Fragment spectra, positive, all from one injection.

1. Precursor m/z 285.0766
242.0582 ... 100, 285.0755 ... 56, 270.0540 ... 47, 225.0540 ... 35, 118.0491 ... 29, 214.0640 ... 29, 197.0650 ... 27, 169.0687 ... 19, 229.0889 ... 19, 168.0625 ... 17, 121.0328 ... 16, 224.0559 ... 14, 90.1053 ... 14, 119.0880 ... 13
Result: Tentatively Glycitein, COc1cc2c(=O)c(-c3ccc(O)cc3)coc2cc1O or a related isomer (C16H12O5, [M+H]+). Much of the strong signal is not assigned to this ion. It comes off at 4.5 min.

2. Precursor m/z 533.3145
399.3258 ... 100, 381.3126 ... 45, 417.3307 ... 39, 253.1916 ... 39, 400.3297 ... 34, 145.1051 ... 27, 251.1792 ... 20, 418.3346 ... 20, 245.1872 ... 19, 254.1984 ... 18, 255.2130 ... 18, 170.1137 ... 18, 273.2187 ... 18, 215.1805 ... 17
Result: Composition C27H49O8S+; not identified further. Much of the strong signal is not assigned to this ion. It comes off at 5.3 min.

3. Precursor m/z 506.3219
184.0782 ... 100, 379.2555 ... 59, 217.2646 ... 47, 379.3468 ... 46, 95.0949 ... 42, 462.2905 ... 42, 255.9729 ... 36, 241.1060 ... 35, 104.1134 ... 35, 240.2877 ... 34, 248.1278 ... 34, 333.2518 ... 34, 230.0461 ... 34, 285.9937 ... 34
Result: No confident match or formula. It comes off at 6.3 min.

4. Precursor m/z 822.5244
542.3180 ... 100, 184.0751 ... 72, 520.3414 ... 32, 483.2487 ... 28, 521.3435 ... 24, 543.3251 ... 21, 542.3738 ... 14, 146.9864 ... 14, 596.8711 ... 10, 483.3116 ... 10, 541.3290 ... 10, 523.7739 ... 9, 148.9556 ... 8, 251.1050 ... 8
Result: Best ion formula, uncertain: C45H77NO10P+. This spectrum alone may not be enough to confirm it. Estimated probability 0.62. It comes off at 6.5 min.
Assigned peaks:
- m/z 184.0751 C12H10NO+
- m/z 251.1050 C10H20O5P+
- m/z 483.2487 C25H40O7P+
- m/z 483.3116 C30H43O5+
- m/z 520.3414 C26H51NO7P+
- m/z 541.3290 C29H50O7P+
- m/z 542.3180 C32H47O5P+•
- m/z 542.3738 C33H53NO3P+
- m/z 543.3251 C32H48O5P+

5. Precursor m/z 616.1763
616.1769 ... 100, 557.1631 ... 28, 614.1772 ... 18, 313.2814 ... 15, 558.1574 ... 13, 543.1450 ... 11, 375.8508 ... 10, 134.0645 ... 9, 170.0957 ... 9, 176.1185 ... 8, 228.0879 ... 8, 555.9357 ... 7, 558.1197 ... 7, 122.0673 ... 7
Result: Low-mass fragments fit 170.0957 C12H12N+. It comes off at 6.6 min.

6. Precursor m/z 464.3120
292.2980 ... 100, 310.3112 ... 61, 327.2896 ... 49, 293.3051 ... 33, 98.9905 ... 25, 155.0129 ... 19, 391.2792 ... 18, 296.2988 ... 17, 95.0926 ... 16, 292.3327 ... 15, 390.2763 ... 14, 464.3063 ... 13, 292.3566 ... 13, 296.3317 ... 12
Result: Best ion formula, uncertain: C23H47NO6P+. It comes off at 7.1 min.

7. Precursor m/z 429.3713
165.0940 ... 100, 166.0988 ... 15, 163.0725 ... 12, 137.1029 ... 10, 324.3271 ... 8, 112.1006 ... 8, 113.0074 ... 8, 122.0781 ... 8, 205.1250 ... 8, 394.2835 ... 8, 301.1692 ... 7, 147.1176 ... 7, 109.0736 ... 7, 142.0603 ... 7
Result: Best ion formula, uncertain: C29H49O2+. Much of the strong signal is not assigned to this ion. It comes off at 7.8 min.

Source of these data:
Organism: Mus musculus
Instrument: maXis
Study design: Untargeted metabolomics of duodenum tissue from germ-free and specific-pathogen-free mice to see how the gut microbiota shapes the small-intestine metabolome, including bile acids. Several animals per group, with QC mixes and blanks.
Preparation in this study: Frozen duodenum extracted with methanol-water (7:3); reverse-phase C18 LC-MS on a Bruker maXis impact HD, electrospray positive mode.
Extract: methanol-water (7:3)
Genotype: germ free
Material: duodenum tissue
Method: C18 reverse phase, ESI positive, maXis impact HD
Title: GF vs. SPF Mouse Duodenum
Tags: duodenum, bile acid, mice
MassIVE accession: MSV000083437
